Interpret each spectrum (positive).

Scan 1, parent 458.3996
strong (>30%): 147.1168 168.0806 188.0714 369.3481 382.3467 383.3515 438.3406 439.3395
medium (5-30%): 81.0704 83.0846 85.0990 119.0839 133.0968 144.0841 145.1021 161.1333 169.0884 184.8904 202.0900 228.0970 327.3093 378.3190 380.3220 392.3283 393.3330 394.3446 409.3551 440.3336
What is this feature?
Fragments with one fitting formula: 161.1333 C12H17+, 147.1168 C11H15+, 133.0968 C5H13N2O2+, 83.0846 C6H11+, 81.0704 C6H9+. No formula scored well. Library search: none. Retention time: 398 s.

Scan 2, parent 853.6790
strong (>30%): 184.0729 378.9132 670.6072 671.6141 792.5833 794.5977 [C44H86NNaO7P+ (loss of C3H9N)] 853.6717 [C47H95N2NaO7P+ precursor]
medium (5-30%): 86.0959 [C5H12N+] 90.9732 171.1117 [C8H15N2O2+] 200.9503 204.0877 226.9559 305.9789 310.9086 362.9346 378.2631 446.9002 451.0007 517.1741 668.5957 669.4749 669.6014 784.5575 793.5953 795.6110 796.6086 850.6232
What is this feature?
Likely the lipid SM 42:1;O3 (C47H95N2O7P, [M+Na]+). (p = 0.76). Retention time: 402 s.

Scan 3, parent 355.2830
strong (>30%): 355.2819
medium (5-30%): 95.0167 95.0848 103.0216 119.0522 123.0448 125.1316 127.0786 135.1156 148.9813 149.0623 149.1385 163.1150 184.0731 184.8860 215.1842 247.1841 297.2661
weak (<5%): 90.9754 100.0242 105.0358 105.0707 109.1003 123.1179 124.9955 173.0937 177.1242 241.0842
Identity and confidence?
Fragments with one fitting formula: 125.1316 C9H17+, 123.0448 C7H7O2+, 109.1003 C8H13+, 105.0707 C8H9+, 95.0848 C7H11+. No formula scored well. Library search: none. Retention time: 403 s.

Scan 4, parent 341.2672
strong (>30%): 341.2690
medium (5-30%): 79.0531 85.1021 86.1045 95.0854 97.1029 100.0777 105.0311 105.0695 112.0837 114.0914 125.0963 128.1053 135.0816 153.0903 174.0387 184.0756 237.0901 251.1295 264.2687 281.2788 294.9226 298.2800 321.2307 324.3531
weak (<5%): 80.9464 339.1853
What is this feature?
Fragments with one fitting formula: 125.0963 C8H13O+, 105.0695 C8H9+, 95.0854 C7H11+. No formula scored well. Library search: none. Retention time: 404 s.

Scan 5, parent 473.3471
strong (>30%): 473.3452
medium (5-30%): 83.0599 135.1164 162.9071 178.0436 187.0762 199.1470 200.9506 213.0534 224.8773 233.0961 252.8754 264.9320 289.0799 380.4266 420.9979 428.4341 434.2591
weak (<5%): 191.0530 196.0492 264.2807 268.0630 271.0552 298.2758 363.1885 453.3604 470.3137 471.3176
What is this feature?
Fragments with one fitting formula: 135.1164 C10H15+, 83.0599 C4H7N2+. No formula scored well. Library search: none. Retention time: 404 s.

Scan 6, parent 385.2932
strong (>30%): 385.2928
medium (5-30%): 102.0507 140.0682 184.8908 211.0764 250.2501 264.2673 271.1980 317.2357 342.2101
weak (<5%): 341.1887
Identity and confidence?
Likely siloxane background ion. This scan alone may not settle the call. (p = 0.87). Retention time: 405 s.

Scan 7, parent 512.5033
strong (>30%): 256.2620 [C16H34NO+] 283.2625 [C18H35O2+] 512.5039 [C32H66NO3+ precursor]
medium (5-30%): 88.0788 95.0865 102.0925 125.0859 228.2322 [C14H30NO+] 243.2064 257.2686 274.2761 284.2646 284.2921
weak (<5%): 81.0687 84.0865 85.0286 [C4H5O2+] 96.0892 156.0795 158.9649 184.8886 238.2501 246.2429 248.1424 251.9282 285.2678 304.8552 314.1607 510.4130
Which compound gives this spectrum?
The ion is C32H66NO3+. This scan alone may not settle the call. (p = 0.94). Retention time: 405 s.

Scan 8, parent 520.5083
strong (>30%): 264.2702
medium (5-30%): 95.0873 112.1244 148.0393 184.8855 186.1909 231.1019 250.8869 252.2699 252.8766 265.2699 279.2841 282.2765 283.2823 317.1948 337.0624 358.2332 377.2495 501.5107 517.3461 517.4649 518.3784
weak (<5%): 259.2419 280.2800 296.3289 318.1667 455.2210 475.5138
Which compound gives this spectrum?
The ion is C34H66NO2+. Retention time: 407 s.

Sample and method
Species: Cutibacterium acnes
MS platform: maXis
This injection: time: 72 h anaerobic incubation; material: bacterial culture; medium: fecal culture medium with bile salts; method: polar C18 reverse phase, positive ESI, maXis Q-ToF; extract: methanol; strain: Propionibacterium acnes HL038PA1
Project: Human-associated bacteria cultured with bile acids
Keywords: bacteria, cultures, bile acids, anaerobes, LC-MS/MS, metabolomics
